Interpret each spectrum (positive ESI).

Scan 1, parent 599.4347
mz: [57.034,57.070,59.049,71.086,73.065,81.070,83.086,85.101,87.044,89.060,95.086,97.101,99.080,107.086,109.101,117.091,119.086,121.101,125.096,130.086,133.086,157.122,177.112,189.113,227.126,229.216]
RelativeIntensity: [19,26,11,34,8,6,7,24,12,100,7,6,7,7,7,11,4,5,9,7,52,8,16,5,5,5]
Tentatively CCCCCCCCCCOCCOCCOCCOCCOCCOCCOCCOCCOCCOCCO or a related isomer (C30H62O11, [M+H]+). Likely class: Organooxygen compounds. Confidence 0.57. RT 392 s.
Chance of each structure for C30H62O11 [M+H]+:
  57% CCCCCCCCCCOCCOCCOCCOCCOCCOCCOCCOCCOCCOCCO
  3% CCCCCCC(CCC)OCCOCCOCCOCCOCCOCCOCCOCCOCCOCCO
  40% not listed
Peak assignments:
  229.216 = C14H29O2+
  189.113 = C9H17O4+
  177.112 = C8H17O4+
  157.122 = C9H17O2+
  133.086 = C6H13O3+
  125.096 = C8H13O+
  121.101 = C9H13+
  119.086 = C9H11+
  117.091 = C6H13O2+
  109.101 = C8H13+
  107.086 = C8H11+
  99.080 = C6H11O+
  97.101 = C7H13+
  95.086 = C7H11+
  89.060 = C4H9O2+
  87.044 = C4H7O2+
  85.101 = C6H13+
  83.086 = C6H11+
  81.070 = C6H9+
  73.065 = C4H9O+
  71.086 = C5H11+
  59.049 = C3H7O+
  57.070 = C4H9+
  57.034 = C3H5O+

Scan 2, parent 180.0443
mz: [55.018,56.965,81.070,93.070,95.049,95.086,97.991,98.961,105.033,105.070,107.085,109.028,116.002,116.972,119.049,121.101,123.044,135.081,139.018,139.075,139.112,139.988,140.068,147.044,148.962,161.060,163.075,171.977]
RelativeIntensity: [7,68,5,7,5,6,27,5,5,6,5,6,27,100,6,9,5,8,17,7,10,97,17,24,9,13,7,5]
Low-mass fragments fit 105.070 C8H9+, 55.018 C3H3O+. RT 396 s.

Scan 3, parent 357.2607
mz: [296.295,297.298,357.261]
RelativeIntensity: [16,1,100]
Best ion formula, uncertain: C18H38NaO5+. This scan alone may not settle the call. RT 390 s.

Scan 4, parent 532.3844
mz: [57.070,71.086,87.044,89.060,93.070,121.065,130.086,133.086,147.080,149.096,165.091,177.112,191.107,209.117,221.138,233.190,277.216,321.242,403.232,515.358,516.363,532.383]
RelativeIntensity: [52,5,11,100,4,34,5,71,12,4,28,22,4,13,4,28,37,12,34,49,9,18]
Likely CC(C)(C)CC(C)(C)c1ccc(OCCOCCOCCOCCOCCOCCOCCO)cc1 (C28H50O8, [M+NH4]+). Likely class: Benzene and substituted derivatives. Confidence 0.74. RT 400 s.
Chance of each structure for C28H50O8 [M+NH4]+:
  74% CC(C)(C)CC(C)(C)c1ccc(OCCOCCOCCOCCOCCOCCOCCO)cc1
  26% not listed
Peak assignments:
  532.383 = C28H54NO8+ precursor
  515.358 = C28H51O8+ (loss of NH3)
  403.232 = C20H35O8+
  277.216 = C18H29O2+
  233.190 = C16H25O+
  209.117 = C12H17O3+
  191.107 = C12H15O2+
  165.091 = C10H13O2+
  149.096 = C10H13O+
  147.080 = C10H11O+
  121.065 = C8H9O+
  93.070 = C7H9+
  87.044 = C4H7O2+
  71.086 = C5H11+
  57.070 = C4H9+

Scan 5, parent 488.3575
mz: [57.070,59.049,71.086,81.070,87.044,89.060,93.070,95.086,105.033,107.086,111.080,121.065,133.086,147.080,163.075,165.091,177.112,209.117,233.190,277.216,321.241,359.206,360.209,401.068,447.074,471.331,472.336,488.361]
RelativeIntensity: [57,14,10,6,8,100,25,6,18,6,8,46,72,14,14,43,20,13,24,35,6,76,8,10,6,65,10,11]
Likely CC(C)(C)CC(C)(C)c1ccc(OCCOCCOCCOCCOCCOCCO)cc1 (C26H46O7, [M+NH4]+). Likely class: Benzene and substituted derivatives. Confidence 0.77. RT 401 s.
Chance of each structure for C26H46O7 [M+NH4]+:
  77% CC(C)(C)CC(C)(C)c1ccc(OCCOCCOCCOCCOCCOCCO)cc1
  23% not listed
Peak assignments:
  488.361 = C26H50NO7+ precursor
  471.331 = C26H47O7+ (loss of NH3)
  359.206 = C18H31O7+
  233.190 = C16H25O+
  209.117 = C12H17O3+
  165.091 = C10H13O2+
  163.075 = C10H11O2+
  147.080 = C10H11O+
  121.065 = C8H9O+
  111.080 = C7H11O+
  107.086 = C8H11+
  105.033 = C7H5O+
  95.086 = C7H11+
  93.070 = C7H9+
  87.044 = C4H7O2+
  81.070 = C6H9+
  71.086 = C5H11+
  59.049 = C3H7O+
  57.070 = C4H9+

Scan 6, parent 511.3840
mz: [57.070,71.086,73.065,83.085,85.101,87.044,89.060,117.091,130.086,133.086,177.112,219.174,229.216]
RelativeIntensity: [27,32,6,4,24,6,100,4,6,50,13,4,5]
Tentatively CCCCCCCCCCOCCOCCOCCOCCOCCOCCOCCOCCO or a related isomer (C26H54O9, [M+H]+). Likely class: Organooxygen compounds. Confidence 0.62. RT 391 s.
Chance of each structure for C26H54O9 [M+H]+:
  62% CCCCCCCCCCOCCOCCOCCOCCOCCOCCOCCOCCO
  38% not listed
Peak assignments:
  229.216 = C14H29O2+
  219.174 = C15H23O+
  177.112 = C8H17O4+
  133.086 = C6H13O3+
  117.091 = C6H13O2+
  89.060 = C4H9O2+
  87.044 = C4H7O2+
  85.101 = C6H13+
  83.085 = C6H11+
  73.065 = C4H9O+
  71.086 = C5H11+
  57.070 = C4H9+

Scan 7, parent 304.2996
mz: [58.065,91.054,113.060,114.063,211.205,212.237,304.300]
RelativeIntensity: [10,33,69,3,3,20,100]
Ion formula C21H38N+; adduct and structure open. RT 388 s.

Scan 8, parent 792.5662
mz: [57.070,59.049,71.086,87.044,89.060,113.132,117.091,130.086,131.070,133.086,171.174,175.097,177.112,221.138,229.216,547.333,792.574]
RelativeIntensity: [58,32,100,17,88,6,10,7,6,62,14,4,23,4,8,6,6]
Tentatively CCCCCCCCCCOCCOCCOCCOCCOCCOCCOCCOCCOCCOCCOCCOCCOCCOCCO or a related isomer (C38H78O15, [M+NH4]+). Likely class: Organooxygen compounds. This scan alone may not settle the call. Confidence 0.64. RT 387 s.
Chance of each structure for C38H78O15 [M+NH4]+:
  64% CCCCCCCCCCOCCOCCOCCOCCOCCOCCOCCOCCOCCOCCOCCOCCOCCOCCO
  36% not listed
Peak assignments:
  792.574 = C38H82NO15+ precursor
  547.333 = C24H51O13+
  229.216 = C14H29O2+
  221.138 = C10H21O5+
  177.112 = C8H17O4+
  175.097 = C8H15O4+
  171.174 = C11H23O+
  133.086 = C6H13O3+
  131.070 = C6H11O3+
  117.091 = C6H13O2+
  113.132 = C8H17+
  89.060 = C4H9O2+
  87.044 = C4H7O2+
  71.086 = C5H11+
  59.049 = C3H7O+
  57.070 = C4H9+

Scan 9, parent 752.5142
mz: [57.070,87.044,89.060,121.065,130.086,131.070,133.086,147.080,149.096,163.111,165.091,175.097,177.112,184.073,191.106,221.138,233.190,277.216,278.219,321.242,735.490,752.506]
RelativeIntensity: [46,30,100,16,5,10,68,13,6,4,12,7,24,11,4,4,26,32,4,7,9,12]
Likely CC(C)(C)CC(C)(C)c1ccc(OCCOCCOCCOCCOCCOCCOCCOCCOCCOCCOCCOCCO)cc1 (C38H70O13, [M+NH4]+). Likely class: Benzene and substituted derivatives. Confidence 0.74. RT 398 s.
Chance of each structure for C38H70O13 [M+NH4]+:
  74% CC(C)(C)CC(C)(C)c1ccc(OCCOCCOCCOCCOCCOCCOCCOCCOCCOCCOCCOCCO)cc1
  4% CCCCCCCCc1ccc(OCCOCCOCCOCCOCCOCCOCCOCCOCCOCCOCCOCCO)cc1
  22% not listed
Peak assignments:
  752.506 = C38H74NO13+ precursor
  735.490 = C38H71O13+ (loss of NH3)
  321.242 = C20H33O3+
  277.216 = C18H29O2+
  233.190 = C16H25O+
  221.138 = C10H21O5+
  191.106 = C12H15O2+
  184.073 = C9H12O4+•
  177.112 = C8H17O4+
  175.097 = C8H15O4+
  165.091 = C10H13O2+
  163.111 = C11H15O+
  149.096 = C10H13O+
  147.080 = C10H11O+
  133.086 = C6H13O3+
  131.070 = C6H11O3+
  121.065 = C8H9O+
  89.060 = C4H9O2+
  87.044 = C4H7O2+
  57.070 = C4H9+

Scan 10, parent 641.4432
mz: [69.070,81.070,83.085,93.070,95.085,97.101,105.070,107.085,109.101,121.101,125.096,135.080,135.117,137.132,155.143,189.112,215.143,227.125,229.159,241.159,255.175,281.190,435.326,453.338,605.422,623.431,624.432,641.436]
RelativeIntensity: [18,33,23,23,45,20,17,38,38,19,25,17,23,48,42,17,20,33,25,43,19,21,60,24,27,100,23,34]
Mass differences fit 2 H2O to 605.422. Low-mass fragments fit 155.143 C10H19O+, 137.132 C10H17+, 135.117 C10H15+, 135.080 C9H11O+, 125.096 C8H13O+, 121.101 C9H13+, 109.101 C8H13+, 107.085 C8H11+, 105.070 C8H9+, 97.101 C7H13+, 95.085 C7H11+, 93.070 C7H9+, 83.085 C6H11+, 81.070 C6H9+, 69.070 C5H9+. RT 395 s.

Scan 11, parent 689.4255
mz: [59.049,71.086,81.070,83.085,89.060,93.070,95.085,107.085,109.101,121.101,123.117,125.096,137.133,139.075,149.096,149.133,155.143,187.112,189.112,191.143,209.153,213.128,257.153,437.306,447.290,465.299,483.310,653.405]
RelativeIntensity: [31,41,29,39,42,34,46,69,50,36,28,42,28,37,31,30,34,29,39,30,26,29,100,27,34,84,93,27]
Best ion formula, uncertain: C39H61O10+. Confidence 0.52. RT 397 s.
Peak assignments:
  653.405 = C39H57O8+ (loss of 2 H2O)
  483.310 = C30H43O5+
  465.299 = C30H41O4+
  437.306 = C29H41O3+
  257.153 = C17H21O2+
  209.153 = C13H21O2+
  191.143 = C13H19O+
  189.112 = C9H17O4+
  187.112 = C13H15O+
  155.143 = C10H19O+
  149.133 = C11H17+
  149.096 = C10H13O+
  139.075 = C8H11O2+
  137.133 = C10H17+
  125.096 = C8H13O+
  123.117 = C9H15+
  121.101 = C9H13+
  109.101 = C8H13+
  107.085 = C8H11+
  95.085 = C7H11+
  93.070 = C7H9+
  83.085 = C6H11+
  81.070 = C6H9+
  71.086 = C5H11+
  59.049 = C3H7O+

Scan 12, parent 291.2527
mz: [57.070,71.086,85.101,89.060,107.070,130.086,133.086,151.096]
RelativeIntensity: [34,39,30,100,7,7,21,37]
Tentatively 2-[2-(2-decoxyethoxy)ethoxy]ethanol, CCCCCCCCCCOCCOCCOCCO or a related isomer (C16H34O4, [M+H]+). Likely class: Organooxygen compounds. Confidence 0.54. RT 390 s.
Chance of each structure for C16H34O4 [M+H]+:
  54% 2-[2-(2-decoxyethoxy)ethoxy]ethanol, CCCCCCCCCCOCCOCCOCCO
  4% 2-[2-(2-decan-2-yloxyethoxy)ethoxy]ethanol, CCCCCCCCC(C)OCCOCCOCCO
  42% not listed
Peak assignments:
  151.096 = C6H15O4+
  107.070 = C4H11O3+
  85.101 = C6H13+
  71.086 = C5H11+
  57.070 = C4H9+

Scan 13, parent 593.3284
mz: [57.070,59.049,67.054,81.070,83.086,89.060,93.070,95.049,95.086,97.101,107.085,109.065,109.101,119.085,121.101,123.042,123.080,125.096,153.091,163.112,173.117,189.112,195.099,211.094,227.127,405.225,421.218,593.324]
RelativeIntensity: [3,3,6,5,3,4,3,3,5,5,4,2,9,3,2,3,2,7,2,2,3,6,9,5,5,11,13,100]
Low-mass fragments fit 173.117 C9H17O3+, 163.112 C11H15O+, 125.096 C8H13O+, 123.080 C8H11O+, 121.101 C9H13+, 119.085 C9H11+, 109.101 C8H13+, 109.065 C7H9O+, 107.085 C8H11+, 97.101 C7H13+, 95.086 C7H11+, 95.049 C6H7O+, 93.070 C7H9+, 89.060 C4H9O2+, 83.086 C6H11+, 81.070 C6H9+, 67.054 C5H7+, 59.049 C3H7O+, 57.070 C4H9+. RT 394 s.

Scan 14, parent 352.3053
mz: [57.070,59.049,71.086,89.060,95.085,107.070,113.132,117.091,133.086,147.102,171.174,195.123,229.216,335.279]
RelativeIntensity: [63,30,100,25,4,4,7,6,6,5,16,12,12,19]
Ion C18H42NO5+, likely [M+NH4]+ of C18H38O5; structure open. Likely class: Organooxygen compounds. Confidence 0.90. RT 387 s.
Chance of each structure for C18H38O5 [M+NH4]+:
  9% 2-[2-[2-(2-decoxyethoxy)ethoxy]ethoxy]ethanol, CCCCCCCCCCOCCOCCOCCOCCO
  5% CCCCCCCCOCC(C)OCC(C)OCCOCCO (in silico)
  3% CCCCC(CC)COCC(C)OCC(C)OCCOCCO (in silico)
  83% not listed
Peak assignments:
  335.279 = C18H39O5+ (loss of NH3)
  195.123 = C8H19O5+
  171.174 = C11H23O+
  147.102 = C7H15O3+
  117.091 = C6H13O2+
  113.132 = C8H17+
  107.070 = C4H11O3+
  95.085 = C7H11+
  71.086 = C5H11+
  59.049 = C3H7O+
  57.070 = C4H9+

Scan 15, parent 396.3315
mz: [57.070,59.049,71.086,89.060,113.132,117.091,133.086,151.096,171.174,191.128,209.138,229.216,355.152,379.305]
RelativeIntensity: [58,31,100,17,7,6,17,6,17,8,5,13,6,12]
Ion C20H46NO6+, likely [M+NH4]+ of C20H42O6; structure open. Likely class: Organooxygen compounds. Confidence 0.99. RT 387 s.
Chance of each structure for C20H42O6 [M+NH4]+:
  7% CCCCCCCCOCC(C)OCC(C)OCCOCCOCCO (in silico)
  4% CCCCC(CC)COCC(C)OCC(C)OCCOCCOCCO (in silico)
  89% not listed
Peak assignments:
  379.305 = C20H43O6+ (loss of NH3)
  209.138 = C9H21O5+
  191.128 = C9H19O4+
  171.174 = C11H23O+
  151.096 = C6H15O4+
  133.086 = C6H13O3+
  117.091 = C6H13O2+
  113.132 = C8H17+
  89.060 = C4H9O2+
  71.086 = C5H11+
  59.049 = C3H7O+
  57.070 = C4H9+

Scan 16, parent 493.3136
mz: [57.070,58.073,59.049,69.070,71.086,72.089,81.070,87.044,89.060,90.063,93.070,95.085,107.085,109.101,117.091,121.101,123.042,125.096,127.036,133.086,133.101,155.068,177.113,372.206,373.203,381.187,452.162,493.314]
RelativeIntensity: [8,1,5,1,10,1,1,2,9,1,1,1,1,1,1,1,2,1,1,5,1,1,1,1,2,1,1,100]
Likely CC(C)(C)CC(C)(C)c1ccc(OCCOCCOCCOCCOCCOCCO)cc1 (C26H46O7, [M+Na]+). Likely class: Benzene and substituted derivatives. Another ion of the same compound would help confirm this. Confidence 0.73. RT 401 s.
Peak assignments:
  493.314 = C26H46NaO7+ precursor
  381.187 = C18H30NaO7+
  155.068 = C6H12NaO3+
  133.101 = C10H13+
  127.036 = C4H8NaO3+
  125.096 = C8H13O+
  123.042 = C5H8NaO2+
  121.101 = C9H13+
  117.091 = C6H13O2+
  109.101 = C8H13+
  107.085 = C8H11+
  95.085 = C7H11+
  93.070 = C7H9+
  87.044 = C4H7O2+
  81.070 = C6H9+
  71.086 = C5H11+
  69.070 = C5H9+
  59.049 = C3H7O+
  57.070 = C4H9+

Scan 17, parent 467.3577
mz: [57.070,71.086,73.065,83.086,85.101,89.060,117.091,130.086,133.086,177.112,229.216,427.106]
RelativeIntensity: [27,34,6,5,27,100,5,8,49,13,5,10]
Tentatively CCCCCCCCCCOCCOCCOCCOCCOCCOCCOCCO or a related isomer (C24H50O8, [M+H]+). Likely class: Organooxygen compounds. Confidence 0.54. RT 391 s.
Chance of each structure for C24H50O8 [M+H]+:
  54% CCCCCCCCCCOCCOCCOCCOCCOCCOCCOCCO
  46% not listed
Peak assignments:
  229.216 = C14H29O2+
  177.112 = C8H17O4+
  133.086 = C6H13O3+
  117.091 = C6H13O2+
  89.060 = C4H9O2+
  85.101 = C6H13+
  83.086 = C6H11+
  73.065 = C4H9O+
  71.086 = C5H11+
  57.070 = C4H9+

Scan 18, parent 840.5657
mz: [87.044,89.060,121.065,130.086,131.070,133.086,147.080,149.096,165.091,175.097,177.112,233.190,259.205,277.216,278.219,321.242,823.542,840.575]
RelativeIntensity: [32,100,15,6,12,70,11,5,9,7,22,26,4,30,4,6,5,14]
Ion C42H82NO15+, likely [M+NH4]+ of C42H78O15; structure open. Confidence 0.74. RT 397 s.
Chance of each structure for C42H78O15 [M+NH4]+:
  30% Triton X-100.14, CC(C)(C)CC(C)(C)c1ccc(OCCOCCOCCOCCOCCOCCOCCOCCOCCOCCOCCOCCOCCOCCO)cc1
  15% CCCCCCCCc1ccc(OCCOCCOCCOCCOCCOCCOCCOCCOCCOCCOCCOCCOCCOCCO)cc1
  55% not listed
Peak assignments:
  840.575 = C42H82NO15+ precursor
  823.542 = C42H79O15+ (loss of NH3)
  321.242 = C20H33O3+
  277.216 = C18H29O2+
  259.205 = C18H27O+
  233.190 = C16H25O+
  177.112 = C8H17O4+
  175.097 = C8H15O4+
  165.091 = C10H13O2+
  149.096 = C10H13O+
  147.080 = C10H11O+
  133.086 = C6H13O3+
  131.070 = C6H11O3+
  121.065 = C8H9O+
  89.060 = C4H9O2+
  87.044 = C4H7O2+

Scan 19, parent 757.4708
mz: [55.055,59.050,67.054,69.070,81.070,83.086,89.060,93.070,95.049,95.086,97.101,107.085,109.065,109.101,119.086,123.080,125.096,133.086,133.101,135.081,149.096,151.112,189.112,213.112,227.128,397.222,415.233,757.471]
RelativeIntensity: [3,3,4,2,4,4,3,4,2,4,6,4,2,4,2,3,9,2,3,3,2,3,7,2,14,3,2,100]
Ion C38H70NaO13+, likely [M+Na]+ of C38H70O13; structure open. Another ion of the same compound would help confirm this. Confidence 0.87. RT 399 s.
Peak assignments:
  757.471 = C38H70NaO13+ precursor
  415.233 = C21H35O8+
  397.222 = C21H33O7+
  227.128 = C12H19O4+
  213.112 = C11H17O4+
  189.112 = C9H17O4+
  151.112 = C10H15O+
  149.096 = C10H13O+
  135.081 = C9H11O+
  133.101 = C10H13+
  133.086 = C6H13O3+
  125.096 = C8H13O+
  123.080 = C8H11O+
  119.086 = C9H11+
  109.101 = C8H13+
  109.065 = C7H9O+
  107.085 = C8H11+
  97.101 = C7H13+
  95.086 = C7H11+
  95.049 = C6H7O+
  93.070 = C7H9+
  89.060 = C4H9O2+
  83.086 = C6H11+
  81.070 = C6H9+
  69.070 = C5H9+
  67.054 = C5H7+
  59.050 = C3H7O+
  55.055 = C4H7+

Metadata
Source given for the study: built environment
Acquired on: Q Exactive
Sample: extract: 50% ethanol; method: C18 positive ESI Q Exactive Plus; surface location: garbage_can; setting: office building; material: metal surface swab
Data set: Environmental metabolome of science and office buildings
Keywords: built environment
